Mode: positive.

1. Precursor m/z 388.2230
Abundant (above 40% of base peak)	130.066 [C9H8N+], 158.060 [C10H8NO+], 241.153 [C12H21N2O3+ (loss of C9H9NO)]
Less abundant (10-40%)	86.096 [C5H12N+], 131.066, 132.045 [C8H6NO+], 134.061 [C8H8NO+], 229.137, 243.152 [C15H19N2O+ (loss of C6H11NO3)], 370.211 [C21H28N3O3+ (loss of H2O)]
Best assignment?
Tentative composition C21H30N3O4+. RT 5.0 min.

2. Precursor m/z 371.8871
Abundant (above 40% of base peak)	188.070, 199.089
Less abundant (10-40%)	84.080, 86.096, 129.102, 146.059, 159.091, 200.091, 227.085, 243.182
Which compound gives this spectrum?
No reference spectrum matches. Formula: undetermined. Small ions: 86.096 C5H12N+, 84.080 C5H10N+. RT 5.0 min.

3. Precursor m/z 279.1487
Abundant (above 40% of base peak)	144.081 [C10H10N+ (loss of C8H9NO)]
Less abundant (10-40%)	143.073, 145.084, 201.044
Low abundance (below 10%)	91.055, 115.054 [C9H7+ (loss of C9H12N2O)], 117.068 [C9H9+ (loss of C9H10N2O)], 127.054, 155.060, 219.057
What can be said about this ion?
[M+H]+ of C18H18N2O; best candidate, uncertain: N-[2-(1H-indol-3-yl)ethyl]-N-methylbenzamide, CN(CCc1c[nH]c2ccccc12)C(=O)c1ccccc1. RT 5.1 min.
Structure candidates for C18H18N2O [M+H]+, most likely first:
- N-[2-(1H-indol-3-yl)ethyl]-N-methylbenzamide, CN(CCc1c[nH]c2ccccc12)C(=O)c1ccccc1 (64%)
- something else (36%)

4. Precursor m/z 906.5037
Abundant (above 40% of base peak)	906.504 [C41H68N11O12+ precursor]
Less abundant (10-40%)	110.071 [C5H8N3+], 394.182, 481.216, 609.273, 632.375
Low abundance (below 10%)	257.119, 610.266, 710.323 [C28H44N11O11+ (loss of C13H24O)], 889.473 [C41H65N10O12+ (loss of NH3)]
Identity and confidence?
Tentatively CC(C)CCCCCCCCCC(=O)NC(C(=O)NCC(=O)NC(C)C(=O)NC1COC(=O)C(CCC(N)=O)NC(=O)C(CCC(N)=O)NC(=O)C(Cc2cnc[nH]2)NC1=O)C(C)O or a related isomer (C41H67N11O12, [M+H]+). Class: Peptidomimetics. RT 5.1 min.

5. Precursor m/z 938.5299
Abundant (above 40% of base peak)	938.529 [C42H72N11O13+ precursor]
Less abundant (10-40%)	110.071 [C5H8N3+], 426.209, 650.385, 778.442
Low abundance (below 10%)	266.124, 271.140, 289.150, 513.240, 641.304
Annotation?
C42H72N11O13+; most likely C42H71N11O13 as [M+H]+. No structure assigned. Class: Polypeptides. RT 5.2 min.
Structure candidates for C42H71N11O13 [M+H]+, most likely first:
- CCCCCCCCCCCCCC(=O)NC(CO)C(=O)NCC(=O)NC(C)C(=O)NC(CO)C(=O)NC(Cc1cnc[nH]1)C(=O)NC(CCC(N)=O)C(=O)NC(CCC(N)=O)C(=O)OC (in silico) (10%)
- something else (90%)

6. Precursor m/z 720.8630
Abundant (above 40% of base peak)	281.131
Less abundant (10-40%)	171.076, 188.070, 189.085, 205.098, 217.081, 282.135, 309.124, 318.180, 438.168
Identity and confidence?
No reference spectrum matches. Formula: undetermined. RT 5.2 min.

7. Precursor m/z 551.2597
Abundant (above 40% of base peak)	280.144, 296.107 [C21H14NO+]
Less abundant (10-40%)	111.102, 147.072, 213.059, 226.115 [C5H16N5O5+], 281.145, 308.139, 309.141 [C22H17N2+], 324.095
Which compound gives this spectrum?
C28H35N6O6+; most likely C28H34N6O6 as [M+H]+. No structure assigned. Class: Carboxylic acids and derivatives. A better scan would help confirm this. RT 5.2 min.

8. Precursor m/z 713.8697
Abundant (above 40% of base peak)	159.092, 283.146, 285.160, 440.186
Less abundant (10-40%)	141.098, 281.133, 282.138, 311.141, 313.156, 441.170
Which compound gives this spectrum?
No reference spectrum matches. Formula: undetermined. RT 5.2 min.

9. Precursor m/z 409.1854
Abundant (above 40% of base peak)	266.128 [C16H16N3O+ (loss of C6H9NO3)]
Less abundant (10-40%)	167.059 [C11H7N2+], 185.071 [C11H9N2O+], 213.065 [C12H9N2O2+ (loss of C10H16N2O2)], 248.118 [C16H14N3+ (loss of C6H11NO4)], 267.131
Low abundance (below 10%)	186.074, 195.054 [C12H7N2O+], 268.137, 294.117
Identity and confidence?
Tentatively CC(C)C(NC(=O)c1cc2c(cn1)[nH]c1ccccc12)C(=O)N1CCCC1C(=O)O or a related isomer (C22H24N4O4, [M+H]+). RT 5.5 min.
Structure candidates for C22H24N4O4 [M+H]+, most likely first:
- CC(C)C(NC(=O)c1cc2c(cn1)[nH]c1ccccc12)C(=O)N1CCCC1C(=O)O (61%)
- something else (39%)

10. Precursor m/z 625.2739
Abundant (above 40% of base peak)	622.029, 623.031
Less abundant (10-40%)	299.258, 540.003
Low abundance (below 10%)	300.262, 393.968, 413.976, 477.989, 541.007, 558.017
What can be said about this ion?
Tentative composition C24H51O14P2+. A better scan would help confirm this. Much of the strong signal is not assigned to this ion. RT 5.6 min.

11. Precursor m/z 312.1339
Abundant (above 40% of base peak)	167.060 [C11H7N2+ (loss of C6H11NO3)], 185.071 [C11H9N2O+ (loss of C6H9NO2)], 266.128 [C16H16N3O+ (loss of CH2O2)]
Less abundant (10-40%)	168.064, 186.074, 195.055 [C12H7N2O+ (loss of C5H11NO2)], 213.065 [C12H9N2O2+ (loss of C5H9NO)], 248.117 [C16H14N3+ (loss of CH2O2 + H2O)], 267.131
Low abundance (below 10%)	181.075 [C12H9N2+ (loss of C5H9NO3)]
Identity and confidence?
[M+H]+ of C17H17N3O3; best candidate, uncertain: CC(C)C(NC(=O)c1cc2c(cn1)[nH]c1ccccc12)C(=O)O. RT 5.7 min.
Structure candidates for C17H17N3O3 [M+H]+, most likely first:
- CC(C)C(NC(=O)c1cc2c(cn1)[nH]c1ccccc12)C(=O)O (58%)
- CC(C)C(NC(=O)c1nccc2c1[nH]c1ccccc12)C(=O)O (in silico) (5%)
- something else (37%)

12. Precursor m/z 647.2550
Abundant (above 40% of base peak)	299.256 [C18H35O3+], 349.003
Less abundant (10-40%)	176.988, 195.003 [C3H9NaO6P+], 243.225, 256.955, 323.252, 350.013, 378.272, 437.199
Which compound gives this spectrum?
C24H50NaO14P2+; most likely C24H50O14P2 as [M+Na]+. No structure assigned. A better scan would help confirm this. RT 5.7 min.

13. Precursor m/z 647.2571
Abundant (above 40% of base peak)	176.993, 269.035, 299.257 [C18H35O3+], 349.005, 647.253 [C24H50NaO14P2+ precursor]
Less abundant (10-40%)	195.001, 256.957, 300.262, 330.993, 350.006
What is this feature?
C24H50NaO14P2+; most likely C24H50O14P2 as [M+Na]+. No structure assigned. RT 5.8 min.
Structure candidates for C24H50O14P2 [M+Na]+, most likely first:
- CCC(C)CCCCCCCCCCC(=O)OCC(O)COP(=O)(O)OCC(O)COP(=O)(O)OCC(O)CO (in silico) (7%)
- CCCCCCCCCCCCCCC(=O)OCC(O)COP(=O)(O)OCC(O)COP(=O)(O)OCC(O)CO (in silico) (3%)
- something else (90%)

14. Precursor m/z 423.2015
Abundant (above 40% of base peak)	280.144 [C17H18N3O+ (loss of C6H9NO3)]
Less abundant (10-40%)	167.061 [C11H7N2+], 185.071 [C11H9N2O+], 213.065 [C12H9N2O2+], 281.146
Low abundance (below 10%)	186.074, 195.055 [C12H7N2O+], 212.080, 262.133, 308.139 [C18H18N3O2+ (loss of C5H9NO2)]
Annotation?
Tentatively CC(C)CC(NC(=O)c1cc2c(cn1)[nH]c1ccccc12)C(=O)N1CCCC1C(=O)O or a related isomer (C23H26N4O4, [M+H]+). Class: Carboxylic acids and derivatives. RT 5.8 min.
Structure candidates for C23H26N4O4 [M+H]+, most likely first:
- CC(C)CC(NC(=O)c1cc2c(cn1)[nH]c1ccccc12)C(=O)N1CCCC1C(=O)O (67%)
- CCC(C)C(NC(=O)c1cc2c(cn1)[nH]c1ccccc12)C(=O)N1CCCC1C(=O)O (6%)
- something else (27%)

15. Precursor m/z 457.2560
Abundant (above 40% of base peak)	285.241 [C17H33O3+ (loss of C3H9O6P)]
Less abundant (10-40%)	155.011, 173.021 [C3H10O6P+], 286.244
Low abundance (below 10%)	95.086 [C7H11+], 98.984 [H4O4P+], 113.133, 123.117 [C9H15+], 211.202, 229.214 [C14H29O2+]
Which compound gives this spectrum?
Tentatively the lipid LPG 14:0 (C20H41O9P, [M+H]+). RT 5.9 min.

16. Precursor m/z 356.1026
Abundant (above 40% of base peak)	310.096 [C20H12N3O+ (loss of CH2O2)]
Less abundant (10-40%)	282.101, 283.100, 311.102, 328.106 [C20H14N3O2+ (loss of CO)]
Low abundance (below 10%)	183.051, 255.090 [C18H11N2+ (loss of C3H3NO3)], 270.171, 284.083 [C18H10N3O+ (loss of C3H4O2)], 292.085
What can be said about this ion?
Tentatively Pityriacitrin B, O=C(O)c1cc2c([nH]c3ccccc32)c(C(=O)c2c[nH]c3ccccc23)n1 or a related isomer (C21H13N3O3, [M+H]+). RT 6.0 min.
Structure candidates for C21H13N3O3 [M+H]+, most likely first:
- Pityriacitrin B, O=C(O)c1cc2c([nH]c3ccccc32)c(C(=O)c2c[nH]c3ccccc23)n1 (43%)
- O=C(O)c1cc2c([nH]c3ccccc32)c(=O)c(-c2c[nH]c3ccccc23)n1 (10%)
- something else (47%)

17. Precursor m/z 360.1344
Abundant (above 40% of base peak)	167.060 [C11H7N2+ (piece *c1nccc2c1[nH]c1ccccc12)], 185.071 [C11H9N2O+ (loss of C10H9NO2)], 314.128 [C20H16N3O+ (loss of CH2O2)]
Less abundant (10-40%)	140.049 [C10H6N+], 168.063, 186.074, 195.056 [C12H7N2O+ (piece *C(=O)c1nccc2c1[nH]c1ccccc12)], 213.066 [C12H9N2O2+ (loss of C9H9NO)], 296.119 [C20H14N3+ (loss of CH2O2 + H2O)], 315.132
Annotation?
[M+H]+ of C21H17N3O3, probably O=C(NC(Cc1ccccc1)C(=O)O)c1nccc2c1[nH]c1ccccc12. Class: Carboxylic acids and derivatives. RT 6.0 min.
Structure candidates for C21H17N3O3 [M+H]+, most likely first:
- O=C(NC(Cc1ccccc1)C(=O)O)c1nccc2c1[nH]c1ccccc12 (72%)
- O=C(NC(Cc1ccccc1)C(=O)O)c1cc2c(cn1)[nH]c1ccccc12 (6%)
- something else (22%)

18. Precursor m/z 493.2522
Abundant (above 40% of base peak)	195.003, 299.257 [C18H35O3+ (loss of C3H8NaO6P)]
Less abundant (10-40%)	95.083, 300.256, 493.259 [C21H43NaO9P+ precursor]
Low abundance (below 10%)	125.132 [C9H17+], 126.009, 201.134, 207.208, 323.264
What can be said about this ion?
Likely the lipid LPG 15:0 (C21H43O9P, [M+Na]+). A better scan would help confirm this. RT 6.1 min.

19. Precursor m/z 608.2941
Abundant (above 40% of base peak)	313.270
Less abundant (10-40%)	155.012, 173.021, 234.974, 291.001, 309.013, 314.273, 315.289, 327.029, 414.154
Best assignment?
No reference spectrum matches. Formula: undetermined. RT 6.1 min.

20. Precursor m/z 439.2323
Abundant (above 40% of base peak)	280.146 [C17H18N3O+ (loss of C7H13NO3)]
Less abundant (10-40%)	167.064, 185.072 [C11H9N2O+], 195.056 [C12H7N2O+], 213.061 [C7H9N4O4+], 281.144, 281.149, 437.190
Low abundance (below 10%)	212.081 [C12H10N3O+], 319.143
What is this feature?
C24H31N4O4+; most likely C24H30N4O4 as [M+H]+. No structure assigned. Class: Carboxylic acids and derivatives. A better scan would help confirm this. RT 6.4 min.

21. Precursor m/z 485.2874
Abundant (above 40% of base peak)	313.273 [C19H37O3+ (loss of C3H9O6P)]
Less abundant (10-40%)	105.068 [C8H9+], 155.012, 199.034, 211.145 [C9H24O3P+], 227.138, 257.257, 260.077, 290.960, 454.555
Which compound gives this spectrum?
Likely the lipid LPG 16:0 (C22H45O9P, [M+H]+). A better scan would help confirm this. RT 6.5 min.

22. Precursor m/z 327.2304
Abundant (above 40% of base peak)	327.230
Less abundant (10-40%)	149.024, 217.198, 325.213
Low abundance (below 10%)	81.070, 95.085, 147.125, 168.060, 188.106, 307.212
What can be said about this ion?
Tentative composition C22H31O2+. A better scan would help confirm this. RT 7.0 min.

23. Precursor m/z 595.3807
Abundant (above 40% of base peak)	595.379 [C31H56NaO9+ precursor]
Less abundant (10-40%)	325.221 [C15H33O7+]
Low abundance (below 10%)	133.088, 203.078, 272.227, 293.168, 293.209, 293.246, 295.178 [C13H27O7+], 319.229 [C20H31O3+]
Best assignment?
Tentative composition C31H56NaO9+. Another ion of the same compound would help confirm this. RT 7.2 min.

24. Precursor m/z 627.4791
Abundant (above 40% of base peak)	325.233 [C17H34NaO4+]
Less abundant (10-40%)	323.256, 326.239, 327.229, 624.030
Low abundance (below 10%)	323.203, 324.262, 328.230, 560.017, 625.026
Annotation?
Tentative composition C34H68NaO8+. RT 7.2 min.

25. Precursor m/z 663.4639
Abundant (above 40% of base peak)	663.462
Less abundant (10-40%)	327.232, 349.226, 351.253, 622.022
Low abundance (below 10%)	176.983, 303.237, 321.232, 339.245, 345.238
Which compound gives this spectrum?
Tentative composition C33H68NaO11+. Another ion of the same compound would help confirm this. RT 7.6 min.

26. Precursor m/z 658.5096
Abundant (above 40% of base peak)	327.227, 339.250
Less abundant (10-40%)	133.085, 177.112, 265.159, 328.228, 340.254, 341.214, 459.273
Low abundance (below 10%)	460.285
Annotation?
Tentative composition C33H72NO11+. A better scan would help confirm this. RT 7.6 min.

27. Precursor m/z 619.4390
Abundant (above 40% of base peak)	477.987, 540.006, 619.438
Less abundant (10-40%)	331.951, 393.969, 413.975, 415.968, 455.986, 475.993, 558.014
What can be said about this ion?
Tentative composition C31H64NaO10+. Another ion of the same compound would help confirm this. Much of the strong signal is not assigned to this ion. RT 7.6 min.

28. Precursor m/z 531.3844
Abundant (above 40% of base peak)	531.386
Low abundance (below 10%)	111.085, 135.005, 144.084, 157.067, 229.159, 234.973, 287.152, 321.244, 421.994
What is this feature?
Tentative composition C27H56NaO8+. Another ion of the same compound would help confirm this. RT 7.6 min.

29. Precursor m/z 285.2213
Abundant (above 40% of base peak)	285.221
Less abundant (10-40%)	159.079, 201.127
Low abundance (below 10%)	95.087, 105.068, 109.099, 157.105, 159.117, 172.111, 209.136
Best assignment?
Tentative composition C20H29O+. RT 7.8 min.

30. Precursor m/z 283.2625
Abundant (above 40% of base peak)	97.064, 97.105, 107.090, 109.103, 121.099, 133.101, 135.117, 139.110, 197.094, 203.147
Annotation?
Ion formula C18H35O2+; adduct and structure open. A better scan would help confirm this. Much of the strong signal is not assigned to this ion. RT 8.0 min.

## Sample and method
Source given for the study: environmental samples
Mass spectrometer: maXis
Preparation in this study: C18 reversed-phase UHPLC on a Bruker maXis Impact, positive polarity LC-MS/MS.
Setting: cave
Material: bacterial isolate
Dataset: Cave Bacteria Metabolic Profiling
MassIVE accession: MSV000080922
